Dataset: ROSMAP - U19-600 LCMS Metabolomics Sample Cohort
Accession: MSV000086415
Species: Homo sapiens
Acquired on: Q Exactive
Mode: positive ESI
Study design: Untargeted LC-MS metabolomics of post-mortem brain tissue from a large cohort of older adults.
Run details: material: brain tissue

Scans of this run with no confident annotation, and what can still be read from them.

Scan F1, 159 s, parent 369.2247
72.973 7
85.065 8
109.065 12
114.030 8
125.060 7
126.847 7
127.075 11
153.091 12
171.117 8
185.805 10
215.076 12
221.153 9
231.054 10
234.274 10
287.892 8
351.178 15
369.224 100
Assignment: Composition C18H34NaO6+; not identified further. This scan alone may not settle the call.

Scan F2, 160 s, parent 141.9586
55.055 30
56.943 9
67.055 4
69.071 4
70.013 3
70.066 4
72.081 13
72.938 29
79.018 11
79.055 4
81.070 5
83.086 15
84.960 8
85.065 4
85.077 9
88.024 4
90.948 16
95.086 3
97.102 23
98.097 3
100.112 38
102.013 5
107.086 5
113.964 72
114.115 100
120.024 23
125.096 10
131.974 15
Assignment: Reads as inorganic or metal-containing ion.

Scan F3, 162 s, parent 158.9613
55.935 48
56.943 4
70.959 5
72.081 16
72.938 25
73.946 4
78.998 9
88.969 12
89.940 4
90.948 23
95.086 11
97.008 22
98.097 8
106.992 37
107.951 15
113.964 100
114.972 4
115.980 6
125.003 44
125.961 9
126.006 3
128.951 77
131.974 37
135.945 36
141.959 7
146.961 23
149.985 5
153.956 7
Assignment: Reads as inorganic or metal-containing ion.

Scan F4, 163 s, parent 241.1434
59.050 11 C3H7O+
71.050 13 C4H7O+
79.055 2
81.071 3
83.050 4
85.029 2
95.050 2
95.086 2
97.102 1
99.044 100 C5H7O2+
100.048 7
105.070 2
107.086 33 C8H11+
108.089 4
109.065 3
111.081 1
121.101 3
123.081 3
123.117 1
125.096 34 C8H13O+
126.100 3
143.107 6 C8H15O2+ loss of C5H6O2
149.096 2
163.112 2
165.091 3
207.138 3
225.113 2
241.143 2 C13H21O4+ precursor
Assignment: C13H21O4+; most likely C13H20O4 as [M+H]+. No structure assigned.
Candidates for C13H20O4 [M+H]+, with the chance of each: 6,6-dimethylundecane-2,5,7,10-tetrone, CC(=O)CCC(=O)C(C)(C)C(=O)CCC(C)=O (in silico) 13%; tridecane-2,5,9,12-tetrone, CC(=O)CCC(=O)CCCC(=O)CCC(C)=O 8%; CC12CCC3(OO1)C(C)(C)CCC(=O)C3(C)O2 3%; not listed 76%

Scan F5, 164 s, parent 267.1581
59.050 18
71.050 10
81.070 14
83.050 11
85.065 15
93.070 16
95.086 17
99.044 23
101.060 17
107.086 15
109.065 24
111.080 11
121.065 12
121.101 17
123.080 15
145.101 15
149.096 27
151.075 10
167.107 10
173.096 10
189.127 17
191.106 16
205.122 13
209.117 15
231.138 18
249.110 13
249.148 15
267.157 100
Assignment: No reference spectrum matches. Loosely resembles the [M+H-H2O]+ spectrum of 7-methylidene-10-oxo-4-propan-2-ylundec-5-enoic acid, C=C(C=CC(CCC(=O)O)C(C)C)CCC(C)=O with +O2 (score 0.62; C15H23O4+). Formula: undetermined. Precursor loses H2O to 249.148, 2 H2O to 231.138, C6H10O4 to 121.101. Small ions: 149.096 C10H13O+, 145.101 C11H13+, 123.080 C8H11O+, 121.101 C9H13+, 121.065 C8H9O+, 111.080 C7H11O+, 109.065 C7H9O+, 107.086 C8H11+, 101.060 C5H9O2+, 99.044 C5H7O2+, 95.086 C7H11+, 93.070 C7H9+, 85.065 C5H9O+, 83.050 C5H7O+, 81.070 C6H9+.

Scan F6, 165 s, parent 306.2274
53.035 6
59.050 100 C3H7O+
66.920 6
67.048 6
76.022 10
81.071 9 C6H9+
83.050 9 C5H7O+
84.045 25
91.888 18
97.065 9 C6H9O+
99.045 28 C5H7O2+
100.022 20
101.060 10 C5H9O2+
111.081 8 C7H11O+
116.017 7
123.081 13 C8H11O+
125.096 17 C8H13O+
130.050 17
133.102 9 C10H13+
146.027 43
149.096 17 C10H13O+
153.091 9 C9H13O2+
179.049 11
195.220 7
207.138 44 C13H19O2+ loss of C2H13NO3
225.149 16 C13H21O3+ loss of C2H11NO2
243.159 29 C13H23O4+ loss of C2H9NO
297.217 7
Assignment: Best ion formula, uncertain: C15H32NO5+.

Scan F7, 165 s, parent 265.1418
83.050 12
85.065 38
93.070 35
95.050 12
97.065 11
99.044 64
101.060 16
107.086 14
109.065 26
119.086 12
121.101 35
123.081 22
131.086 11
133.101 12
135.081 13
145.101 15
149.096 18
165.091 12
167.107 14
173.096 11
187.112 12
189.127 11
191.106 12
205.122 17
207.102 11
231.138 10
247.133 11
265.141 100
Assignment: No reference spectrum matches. Formula: undetermined. Precursor loses H2O to 247.133, C2H4O2 to 205.122. Small ions: 149.096 C10H13O+, 145.101 C11H13+, 135.081 C9H11O+, 133.101 C10H13+, 131.086 C10H11+, 123.081 C8H11O+, 121.101 C9H13+, 119.086 C9H11+, 109.065 C7H9O+, 107.086 C8H11+, 101.060 C5H9O2+, 99.044 C5H7O2+, 97.065 C6H9O+, 95.050 C6H7O+, 93.070 C7H9+, 85.065 C5H9O+, 83.050 C5H7O+.

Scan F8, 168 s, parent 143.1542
55.055 3
62.930 4
70.013 3
71.050 5
72.081 17 C4H10N+ loss of C4H9N
79.018 11
84.960 45
85.065 3
85.077 11 C4H9N2+ loss of C4H10
88.024 4
97.008 5
97.102 3
98.060 2
98.097 3
100.112 50 C6H14N+ loss of C2H5N
101.116 3
102.013 5
102.971 8
103.956 7
107.086 4
114.115 100
115.119 9
120.024 21
120.981 3
121.966 27
122.019 9
125.096 3
143.154 15 C8H19N2+ precursor
Assignment: C8H19N2+; most likely C8H18N2 as [M+H]+. No structure assigned.

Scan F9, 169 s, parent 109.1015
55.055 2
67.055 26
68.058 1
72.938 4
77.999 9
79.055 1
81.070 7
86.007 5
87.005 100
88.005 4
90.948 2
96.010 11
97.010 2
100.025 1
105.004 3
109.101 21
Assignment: Composition C8H13+; not identified further. This scan alone may not settle the call. Some main peaks are unassigned, so the spectrum may be mixed.

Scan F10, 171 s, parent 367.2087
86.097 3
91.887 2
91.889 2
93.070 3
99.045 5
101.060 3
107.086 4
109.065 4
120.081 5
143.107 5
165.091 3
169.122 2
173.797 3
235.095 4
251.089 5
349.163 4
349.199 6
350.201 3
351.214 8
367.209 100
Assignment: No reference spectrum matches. Formula: undetermined. Precursor loses H2O to 349.199. Small ions: 143.107 C8H15O2+, 120.081 C8H10N+, 109.065 C7H9O+, 107.086 C8H11+, 101.060 C5H9O2+, 99.045 C5H7O2+, 93.070 C7H9+, 86.097 C5H12N+.

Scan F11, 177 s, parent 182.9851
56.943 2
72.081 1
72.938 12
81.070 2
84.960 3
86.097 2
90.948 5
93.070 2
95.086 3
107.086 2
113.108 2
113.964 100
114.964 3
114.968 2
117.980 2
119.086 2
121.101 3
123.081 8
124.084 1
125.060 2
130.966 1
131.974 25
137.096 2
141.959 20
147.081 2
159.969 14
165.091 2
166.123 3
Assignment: Reads as inorganic or metal-containing ion.

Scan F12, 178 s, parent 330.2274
85.065 7 C5H9O+
93.070 7 C7H9+
99.044 11 C5H7O2+
107.086 6 C8H11+
109.065 9 C7H9O+
121.101 6 C9H13+
123.081 8 C8H11O+
125.096 9 C8H13O+
133.101 8 C10H13+
149.060 6 C9H9O2+
149.096 8 C10H13O+
151.075 10 C9H11O2+
151.112 10 C10H15O+
167.107 8 C10H15O2+
167.143 6 C11H19O+
169.122 21 C10H17O2+
175.112 6 C12H15O+
191.107 6
207.138 6
209.117 44
210.120 8
231.138 6 C15H19O2+ loss of C2H13NO3
233.154 13 C15H21O2+ loss of C2H11NO3
249.148 17 C15H21O3+ loss of C2H11NO2
251.164 59 C15H23O3+ loss of C2H9NO2
267.159 100 C15H23O4+ loss of C2H9NO
268.162 16
330.228 14 C17H32NO5+ precursor
Assignment: C17H32NO5+; most likely C17H28O5 as [M+NH4]+. No structure assigned.
Candidates for C17H28O5 [M+NH4]+, with the chance of each: Arteether, CCOC1OC2OC3(C)CCC4C(C)CCC(C1C)C24OO3 23%; not listed 77%

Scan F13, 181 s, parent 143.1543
55.055 3
56.966 4
58.066 2
62.930 4
70.013 10
71.050 4
72.081 18 C4H10N+ loss of C4H9N
79.018 45
84.960 42
85.065 3
85.077 9 C4H9N2+ loss of C4H10
86.097 3
88.024 26
97.008 4
98.097 3
100.112 53 C6H14N+ loss of C2H5N
101.116 3
102.013 4
102.971 8
103.956 7
113.108 3
114.115 100
115.119 7
120.024 18
120.981 2
121.966 22
122.019 8
143.154 11 C8H19N2+ precursor
Assignment: C8H19N2+; most likely C8H18N2 as [M+H]+. No structure assigned.

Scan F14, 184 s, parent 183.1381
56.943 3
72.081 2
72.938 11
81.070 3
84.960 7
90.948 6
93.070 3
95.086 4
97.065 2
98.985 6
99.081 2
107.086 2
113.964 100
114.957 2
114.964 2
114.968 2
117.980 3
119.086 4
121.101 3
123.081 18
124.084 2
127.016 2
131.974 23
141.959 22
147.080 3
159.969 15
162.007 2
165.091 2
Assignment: Composition C11H19O2+; not identified further. This scan alone may not settle the call. Some main peaks are unassigned, so the spectrum may be mixed.

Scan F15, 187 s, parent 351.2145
51.026 5
73.061 5
79.977 6
80.921 6
91.888 10
93.070 6 C7H9+
95.086 9 C7H11+
97.065 7 C6H9O+
99.045 17 C5H7O2+
107.086 11 C8H11+
109.065 8 C7H9O+
111.080 7 C7H11O+
123.081 14 C8H11O+
137.096 8 C9H13O+
145.101 7 C11H13+
151.075 7 C9H11O2+
164.930 8
179.187 7
183.102 7 C10H15O3+
191.107 7 C12H15O2+
194.115 9
195.102 8 C11H15O3+
205.122 7
218.093 7
237.109 9 C11H18NaO4+
333.167 10
335.219 13
351.214 100 C18H32NaO5+ precursor
Assignment: C18H32NaO5+; most likely C18H32O5 as [M+Na]+. No structure assigned. Another ion of the same compound would help confirm this.

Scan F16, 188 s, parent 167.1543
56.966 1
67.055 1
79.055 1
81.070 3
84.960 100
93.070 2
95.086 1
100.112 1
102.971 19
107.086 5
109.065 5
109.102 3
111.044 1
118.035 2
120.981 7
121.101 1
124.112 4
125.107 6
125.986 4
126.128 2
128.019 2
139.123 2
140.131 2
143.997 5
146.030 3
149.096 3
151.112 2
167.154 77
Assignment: Best ion formula, uncertain: C10H19N2+. This spectrum alone may not be enough to confirm it. Some main peaks are unassigned, so the spectrum may be mixed.

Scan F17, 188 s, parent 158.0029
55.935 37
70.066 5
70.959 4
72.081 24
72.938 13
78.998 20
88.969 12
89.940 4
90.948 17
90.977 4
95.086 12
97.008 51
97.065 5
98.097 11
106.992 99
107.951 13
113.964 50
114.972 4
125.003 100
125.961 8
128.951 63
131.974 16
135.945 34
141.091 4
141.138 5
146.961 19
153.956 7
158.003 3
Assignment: Reads as iron adduct ion (FeC5H10O2+). This scan alone may not settle the call.

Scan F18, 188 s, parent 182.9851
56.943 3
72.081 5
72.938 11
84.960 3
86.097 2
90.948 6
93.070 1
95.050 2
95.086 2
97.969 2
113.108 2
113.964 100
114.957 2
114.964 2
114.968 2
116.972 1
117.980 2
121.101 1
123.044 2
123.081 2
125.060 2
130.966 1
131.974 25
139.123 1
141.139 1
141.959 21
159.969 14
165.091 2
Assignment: Reads as inorganic or metal-containing ion.

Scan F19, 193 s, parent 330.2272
71.050 17 C4H7O+
81.070 13 C6H9+
93.070 15 C7H9+
95.086 29 C7H11+
99.045 15 C5H7O2+
107.086 23 C8H11+
109.102 27 C8H13+
123.081 12 C8H11O+
125.060 45 C7H9O2+
125.097 11 C8H13O+
127.112 21 C8H15O+
129.055 13 C6H9O3+
149.133 44 C11H17+
153.091 25 C9H13O2+
155.107 24 C9H15O2+
163.112 13 C11H15O+
167.107 15 C10H15O2+
167.143 100 C11H19O+
168.146 15
191.107 17
195.101 34
209.117 16
210.185 20 C13H24NO+
213.112 37 C11H17O4+
259.169 17 C17H23O2+ loss of H9NO3
277.180 98 C17H25O3+ loss of 2 H2O + NH3
278.183 15
295.190 30
Assignment: C17H32NO5+; most likely C17H28O5 as [M+NH4]+. No structure assigned.
